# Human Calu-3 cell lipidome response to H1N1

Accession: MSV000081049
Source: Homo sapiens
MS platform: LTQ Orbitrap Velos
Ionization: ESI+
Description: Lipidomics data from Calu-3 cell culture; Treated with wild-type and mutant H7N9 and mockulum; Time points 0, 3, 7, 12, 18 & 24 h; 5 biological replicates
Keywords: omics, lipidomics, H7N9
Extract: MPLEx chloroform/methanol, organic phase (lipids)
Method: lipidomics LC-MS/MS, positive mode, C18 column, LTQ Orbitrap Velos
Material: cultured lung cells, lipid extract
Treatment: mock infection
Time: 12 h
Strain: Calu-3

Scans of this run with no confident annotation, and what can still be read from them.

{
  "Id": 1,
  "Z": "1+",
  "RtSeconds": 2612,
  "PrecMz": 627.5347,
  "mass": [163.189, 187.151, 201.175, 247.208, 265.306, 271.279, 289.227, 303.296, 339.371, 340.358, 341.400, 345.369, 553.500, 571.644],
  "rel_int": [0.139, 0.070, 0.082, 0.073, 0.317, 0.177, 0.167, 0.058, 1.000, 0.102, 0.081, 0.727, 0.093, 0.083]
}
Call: Composition C41H71O4+; not identified further. This scan alone may not settle the call.

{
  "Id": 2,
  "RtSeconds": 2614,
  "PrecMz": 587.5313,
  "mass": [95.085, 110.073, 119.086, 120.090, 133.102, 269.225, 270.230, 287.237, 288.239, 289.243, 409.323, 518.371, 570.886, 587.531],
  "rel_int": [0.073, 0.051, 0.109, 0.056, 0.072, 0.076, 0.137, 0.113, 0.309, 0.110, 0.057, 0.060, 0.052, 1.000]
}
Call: Fragments with one fitting formula: 133.102 C10H13+, 119.086 C9H11+, 95.085 C7H11+. No formula scored well. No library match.

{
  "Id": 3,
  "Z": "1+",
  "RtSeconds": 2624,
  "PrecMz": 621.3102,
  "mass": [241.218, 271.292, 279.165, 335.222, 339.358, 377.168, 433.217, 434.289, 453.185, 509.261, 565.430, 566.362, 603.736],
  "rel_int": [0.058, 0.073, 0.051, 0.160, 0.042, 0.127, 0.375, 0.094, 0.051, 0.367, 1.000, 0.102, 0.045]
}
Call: Composition C33H51O7P2+; not identified further. This scan alone may not settle the call.

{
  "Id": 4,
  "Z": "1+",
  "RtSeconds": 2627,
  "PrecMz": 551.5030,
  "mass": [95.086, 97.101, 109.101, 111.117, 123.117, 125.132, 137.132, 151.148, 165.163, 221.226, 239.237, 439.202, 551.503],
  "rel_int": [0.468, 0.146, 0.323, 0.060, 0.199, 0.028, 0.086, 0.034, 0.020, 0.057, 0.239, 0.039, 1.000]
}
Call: Composition C35H67O4+; not identified further. Likely class: Glycerolipids.
Assigned peaks: m/z 551.503 C35H67O4+ precursor; m/z 239.237 C16H31O+; m/z 221.226 C16H29+; m/z 165.163 C12H21+; m/z 151.148 C11H19+; m/z 137.132 C10H17+; m/z 125.132 C9H17+; m/z 123.117 C9H15+; m/z 111.117 C8H15+; m/z 109.101 C8H13+; m/z 97.101 C7H13+; m/z 95.086 C7H11+

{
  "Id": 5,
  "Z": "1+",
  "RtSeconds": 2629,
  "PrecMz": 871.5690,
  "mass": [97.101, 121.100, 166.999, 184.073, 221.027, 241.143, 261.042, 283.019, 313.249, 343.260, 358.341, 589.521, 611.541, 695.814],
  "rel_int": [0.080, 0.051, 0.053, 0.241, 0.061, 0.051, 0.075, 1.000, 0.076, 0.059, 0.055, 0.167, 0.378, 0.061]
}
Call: Ion formula probably C47H84O12P+. This scan alone may not settle the call.

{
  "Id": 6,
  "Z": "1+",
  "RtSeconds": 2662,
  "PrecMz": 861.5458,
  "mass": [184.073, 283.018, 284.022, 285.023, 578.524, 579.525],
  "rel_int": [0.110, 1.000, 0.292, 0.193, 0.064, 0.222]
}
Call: Ion formula probably C43H83NaO13P+. Likely class: Glycerophospholipids.
Assigned peaks: m/z 283.018 C6H13NaO9P+; m/z 184.073 C9H12O4+•

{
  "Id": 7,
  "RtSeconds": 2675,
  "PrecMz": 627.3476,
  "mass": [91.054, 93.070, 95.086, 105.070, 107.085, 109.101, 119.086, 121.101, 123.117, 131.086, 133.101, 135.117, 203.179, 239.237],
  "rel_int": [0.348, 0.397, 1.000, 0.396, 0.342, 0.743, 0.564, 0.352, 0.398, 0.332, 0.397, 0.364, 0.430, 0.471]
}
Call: Fragments with one fitting formula: 135.117 C10H15+, 133.101 C10H13+, 131.086 C10H11+, 123.117 C9H15+, 121.101 C9H13+, 119.086 C9H11+, 109.101 C8H13+, 107.085 C8H11+, 105.070 C8H9+, 95.086 C7H11+, 93.070 C7H9+, 91.054 C7H7+. Commonly read as 91.054 (benzyl or tropylium), though other structures fit. Candidate ion formulas, none certain: C43H47O4+ (score 0.18, explains 100%); C31H51N2O11+ (score 0.09, explains 100%). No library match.

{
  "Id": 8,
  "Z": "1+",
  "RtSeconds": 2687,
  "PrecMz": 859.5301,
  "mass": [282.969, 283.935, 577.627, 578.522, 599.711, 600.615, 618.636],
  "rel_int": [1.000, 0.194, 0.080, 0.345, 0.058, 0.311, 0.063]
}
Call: Ion C43H81NaO13P+, likely [M+Na]+ of C43H81O13P; structure open. Likely class: Glycerophospholipids. This scan alone may not settle the call.

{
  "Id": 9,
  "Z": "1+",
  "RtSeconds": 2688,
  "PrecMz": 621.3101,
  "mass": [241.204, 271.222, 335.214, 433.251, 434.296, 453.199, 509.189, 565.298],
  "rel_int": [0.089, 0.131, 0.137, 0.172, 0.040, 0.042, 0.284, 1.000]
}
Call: Composition C33H51O7P2+; not identified further. This scan alone may not settle the call.

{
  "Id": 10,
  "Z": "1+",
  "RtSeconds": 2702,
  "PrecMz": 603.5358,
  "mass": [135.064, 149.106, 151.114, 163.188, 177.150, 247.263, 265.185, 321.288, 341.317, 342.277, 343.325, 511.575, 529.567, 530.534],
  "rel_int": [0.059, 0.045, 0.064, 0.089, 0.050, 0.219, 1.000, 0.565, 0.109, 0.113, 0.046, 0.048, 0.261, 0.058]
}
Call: Composition C39H71O4+; not identified further. This scan alone may not settle the call.

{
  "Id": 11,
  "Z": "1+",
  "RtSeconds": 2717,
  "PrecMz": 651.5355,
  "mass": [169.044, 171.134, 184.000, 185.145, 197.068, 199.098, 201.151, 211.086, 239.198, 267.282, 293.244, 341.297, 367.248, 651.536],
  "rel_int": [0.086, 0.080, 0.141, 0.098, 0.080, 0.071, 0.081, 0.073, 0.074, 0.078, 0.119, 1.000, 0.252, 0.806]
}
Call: Composition C43H71O4+; not identified further. This scan alone may not settle the call. Much of the strong signal is not assigned to this ion.

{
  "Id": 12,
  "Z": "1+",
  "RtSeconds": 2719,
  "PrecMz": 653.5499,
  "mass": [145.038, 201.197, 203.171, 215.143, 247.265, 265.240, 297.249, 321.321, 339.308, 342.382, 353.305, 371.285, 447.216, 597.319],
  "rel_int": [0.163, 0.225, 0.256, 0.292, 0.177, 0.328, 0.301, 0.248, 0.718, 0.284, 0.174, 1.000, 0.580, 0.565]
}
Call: Composition C43H73O4+; not identified further. This scan alone may not settle the call.

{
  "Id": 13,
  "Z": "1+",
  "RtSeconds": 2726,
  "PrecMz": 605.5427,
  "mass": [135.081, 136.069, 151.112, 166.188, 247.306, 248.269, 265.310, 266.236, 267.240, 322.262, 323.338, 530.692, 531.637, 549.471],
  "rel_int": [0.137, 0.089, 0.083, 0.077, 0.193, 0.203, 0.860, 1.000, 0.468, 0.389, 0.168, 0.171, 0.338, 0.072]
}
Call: Fragments with one fitting formula: 151.112 C10H15O+, 135.081 C9H11O+. No formula scored well. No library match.

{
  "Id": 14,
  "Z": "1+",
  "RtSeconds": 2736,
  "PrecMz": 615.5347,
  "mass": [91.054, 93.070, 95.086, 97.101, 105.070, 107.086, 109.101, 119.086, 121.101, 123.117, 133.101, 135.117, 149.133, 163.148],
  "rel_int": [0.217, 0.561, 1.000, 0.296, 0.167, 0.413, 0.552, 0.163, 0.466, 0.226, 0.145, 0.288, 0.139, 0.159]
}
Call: Ion C40H71O4+, likely [M+H-H2O]+ of C40H72O5; structure open.
Assigned peaks: m/z 163.148 C12H19+; m/z 149.133 C11H17+; m/z 135.117 C10H15+; m/z 133.101 C10H13+; m/z 123.117 C9H15+; m/z 121.101 C9H13+; m/z 119.086 C9H11+; m/z 109.101 C8H13+; m/z 107.086 C8H11+; m/z 105.070 C8H9+; m/z 97.101 C7H13+; m/z 95.086 C7H11+; m/z 93.070 C7H9+; m/z 91.054 C7H7+

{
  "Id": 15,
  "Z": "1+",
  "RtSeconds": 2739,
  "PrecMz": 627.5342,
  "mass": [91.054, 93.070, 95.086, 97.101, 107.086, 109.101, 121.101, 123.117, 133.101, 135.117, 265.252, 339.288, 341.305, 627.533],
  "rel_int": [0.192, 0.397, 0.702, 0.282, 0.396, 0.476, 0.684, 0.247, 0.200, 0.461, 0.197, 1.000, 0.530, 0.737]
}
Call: Ion C41H71O4+, likely [M+H-H2O]+ of C41H72O5; structure open. Likely class: Glycerolipids. This scan alone may not settle the call.
Assigned peaks: m/z 627.533 C41H71O4+ precursor; m/z 341.305 C21H41O3+; m/z 339.288 C21H39O3+; m/z 265.252 C18H33O+; m/z 135.117 C10H15+; m/z 133.101 C10H13+; m/z 123.117 C9H15+; m/z 121.101 C9H13+; m/z 109.101 C8H13+; m/z 107.086 C8H11+; m/z 97.101 C7H13+; m/z 95.086 C7H11+; m/z 93.070 C7H9+; m/z 91.054 C7H7+

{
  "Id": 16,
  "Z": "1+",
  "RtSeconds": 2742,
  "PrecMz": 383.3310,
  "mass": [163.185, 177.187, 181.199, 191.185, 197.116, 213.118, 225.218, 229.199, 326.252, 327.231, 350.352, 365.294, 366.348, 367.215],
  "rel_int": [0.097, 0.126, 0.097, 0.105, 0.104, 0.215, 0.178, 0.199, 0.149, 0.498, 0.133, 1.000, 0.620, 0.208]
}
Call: Composition C27H43O+; not identified further. This scan alone may not settle the call. Much of the strong signal is not assigned to this ion.

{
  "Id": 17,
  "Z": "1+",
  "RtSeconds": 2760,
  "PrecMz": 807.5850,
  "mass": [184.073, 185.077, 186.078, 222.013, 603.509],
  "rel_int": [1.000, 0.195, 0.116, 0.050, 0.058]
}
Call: Likely the lipid PC 34:2;O2 (C42H80NO10P, [M+NH4]+).
Assigned peaks: m/z 603.509 C35H72O5P+; m/z 184.073 C5H15NO4P+

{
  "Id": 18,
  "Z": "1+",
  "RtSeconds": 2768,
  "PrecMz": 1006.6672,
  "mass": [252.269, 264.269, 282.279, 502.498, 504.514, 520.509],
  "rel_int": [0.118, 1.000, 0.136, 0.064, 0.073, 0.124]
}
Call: Tentatively iGb3Cer d18:1/16:0, CCCCCCCCCCCCCC=CC(O)C(COC1OC(CO)C(OC2OC(CO)C(O)C(OC3OC(CO)C(O)C(O)C3O)C2O)C(O)C1O)NC(=O)CCCCCCCCCCCCCCC or a related isomer (C52H97NO18, [M+H-H2O]+). Likely class: Sphingolipids.
Assigned peaks: m/z 504.514 C34H66NO+; m/z 502.498 C34H64NO+; m/z 282.279 C18H36NO+; m/z 264.269 C18H34N+; m/z 252.269 C17H34N+
Ranked candidates for C52H97NO18 [M+H-H2O]+: CCCCCCCCCCCCCC=CC(O)C(COC1OC(CO)C(OC2OC(CO)C(OC3OC(CO)C(O)C(O)C3O)C(O)C2O)C(O)C1O)NC(=O)CCCCCCCCCCCCCCC: 0.24; iGb3Cer d18:1/16:0, CCCCCCCCCCCCCC=CC(O)C(COC1OC(CO)C(OC2OC(CO)C(O)C(OC3OC(CO)C(O)C(O)C3O)C2O)C(O)C1O)NC(=O)CCCCCCCCCCCCCCC: 0.06; CCCCCCCCCCCCCC=CC(O)C(COC1OC(COC2OC(COC3OC(CO)C(O)C(O)C3O)C(O)C(O)C2O)C(O)C(O)C1O)NC(=O)CCCCCCCCCCCCCCC: 0.04; other: 0.66

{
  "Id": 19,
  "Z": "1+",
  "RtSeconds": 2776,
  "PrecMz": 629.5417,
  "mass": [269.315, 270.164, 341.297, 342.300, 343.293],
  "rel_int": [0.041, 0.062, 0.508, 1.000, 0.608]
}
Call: Ion formula probably C41H71O4+. The selected precursor is its M+2 isotope peak.

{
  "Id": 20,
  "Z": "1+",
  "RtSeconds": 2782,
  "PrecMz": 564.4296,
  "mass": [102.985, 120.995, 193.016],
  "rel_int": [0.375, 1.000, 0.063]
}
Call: Ion C30H62NO6S+, likely [M+NH4]+ of C30H58O6S; structure open.
Assigned peaks: m/z 193.016 C6H9O5S+; m/z 120.995 C3H5O3S+; m/z 102.985 C3H3O2S+
Ranked candidates for C30H58O6S [M+NH4]+: Propanoic acid, 3,3'-sulfonylbis-, didodecyl ester, CCCCCCCCCCCCOC(=O)CCS(=O)(=O)CCC(=O)OCCCCCCCCCCCC: 0.46; other: 0.54

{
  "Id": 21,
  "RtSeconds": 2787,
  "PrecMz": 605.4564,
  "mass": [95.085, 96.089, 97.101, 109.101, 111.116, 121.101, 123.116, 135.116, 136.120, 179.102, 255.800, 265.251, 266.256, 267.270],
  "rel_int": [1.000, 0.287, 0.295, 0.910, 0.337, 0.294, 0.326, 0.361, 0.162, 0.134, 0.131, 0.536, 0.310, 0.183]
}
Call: Ion formula probably C32H65N2O6S+. Another ion of the same compound would help confirm this.
Assigned peaks: m/z 267.270 C18H35O+; m/z 265.251 C18H33O+; m/z 179.102 C6H15N2O4+; m/z 135.116 C10H15+; m/z 123.116 C9H15+; m/z 121.101 C9H13+; m/z 111.116 C8H15+; m/z 109.101 C8H13+; m/z 97.101 C7H13+; m/z 95.085 C7H11+

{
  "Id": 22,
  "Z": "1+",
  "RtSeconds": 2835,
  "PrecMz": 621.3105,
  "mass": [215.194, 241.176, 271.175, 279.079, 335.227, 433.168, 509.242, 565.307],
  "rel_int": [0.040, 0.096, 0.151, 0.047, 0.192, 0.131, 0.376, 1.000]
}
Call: Composition C33H51O7P2+; not identified further. This scan alone may not settle the call.

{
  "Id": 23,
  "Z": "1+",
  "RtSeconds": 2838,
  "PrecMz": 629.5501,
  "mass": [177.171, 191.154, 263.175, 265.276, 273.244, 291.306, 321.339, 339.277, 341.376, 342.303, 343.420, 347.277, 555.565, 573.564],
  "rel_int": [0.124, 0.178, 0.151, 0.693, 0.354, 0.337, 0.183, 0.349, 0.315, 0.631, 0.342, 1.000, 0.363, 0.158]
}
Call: Composition C41H73O4+; not identified further. This scan alone may not settle the call.

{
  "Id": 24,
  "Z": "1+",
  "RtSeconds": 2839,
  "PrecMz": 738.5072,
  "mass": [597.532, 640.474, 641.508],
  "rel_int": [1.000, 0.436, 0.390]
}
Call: Composition C41H73NO8P+; not identified further. This scan alone may not settle the call.

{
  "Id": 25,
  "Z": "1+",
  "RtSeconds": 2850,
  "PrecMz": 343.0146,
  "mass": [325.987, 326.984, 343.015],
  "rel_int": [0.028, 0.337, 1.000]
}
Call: Candidate ion formulas, none certain: C13H12ClN2O5S+ (score 0.29, explains 86%). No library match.

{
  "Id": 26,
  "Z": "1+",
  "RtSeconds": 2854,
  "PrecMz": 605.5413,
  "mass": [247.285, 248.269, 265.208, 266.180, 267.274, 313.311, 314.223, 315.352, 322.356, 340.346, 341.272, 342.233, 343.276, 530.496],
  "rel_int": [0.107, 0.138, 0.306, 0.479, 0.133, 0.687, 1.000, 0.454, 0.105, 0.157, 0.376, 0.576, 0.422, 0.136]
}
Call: Ion formula probably C39H71O4+. The selected precursor is its M+2 isotope peak.

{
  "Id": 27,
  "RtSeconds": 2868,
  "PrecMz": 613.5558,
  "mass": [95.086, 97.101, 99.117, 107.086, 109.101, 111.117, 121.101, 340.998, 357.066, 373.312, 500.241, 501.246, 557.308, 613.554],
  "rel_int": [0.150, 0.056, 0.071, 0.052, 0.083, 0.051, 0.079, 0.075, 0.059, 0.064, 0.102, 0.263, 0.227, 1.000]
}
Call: Fragments with one fitting formula: 121.101 C9H13+, 111.117 C8H15+, 109.101 C8H13+, 107.086 C8H11+, 99.117 C7H15+, 97.101 C7H13+, 95.086 C7H11+. No formula scored well. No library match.

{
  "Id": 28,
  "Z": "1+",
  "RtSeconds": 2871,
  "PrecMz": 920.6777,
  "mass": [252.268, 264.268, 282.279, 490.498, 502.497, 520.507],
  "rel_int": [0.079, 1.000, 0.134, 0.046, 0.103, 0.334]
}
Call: Ion C48H94N3O13+, likely [M+NH4]+ of C48H90N2O13; structure open.
Assigned peaks: m/z 520.507 C34H66NO2+; m/z 490.498 C33H64NO+; m/z 282.279 C18H36NO+; m/z 264.268 C18H34N+; m/z 252.268 C17H34N+
Ranked candidates for C48H90N2O13 [M+NH4]+: CCCCCCCCCCCCCC=CC(O)C(COC1OC(CO)C(OC2OC(CO)C(O)C(O)C2NC(C)=O)C(O)C1O)NC(=O)CCCCCCCCCCCCCCC (in silico): 0.09; CCCCCCCCCCCCCC=CC(O)C(COC1OC(CO)C(OC2OC(CO)C(O)C(O)C2O)C(O)C1NC(C)=O)NC(=O)CCCCCCCCCCCCCCC: 0.03; other: 0.88

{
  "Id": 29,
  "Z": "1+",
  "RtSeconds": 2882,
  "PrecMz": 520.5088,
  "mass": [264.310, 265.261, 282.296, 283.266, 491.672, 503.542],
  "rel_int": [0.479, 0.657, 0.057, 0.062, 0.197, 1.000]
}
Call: Composition C34H66NO2+; not identified further. This scan alone may not settle the call. Much of the strong signal is not assigned to this ion.
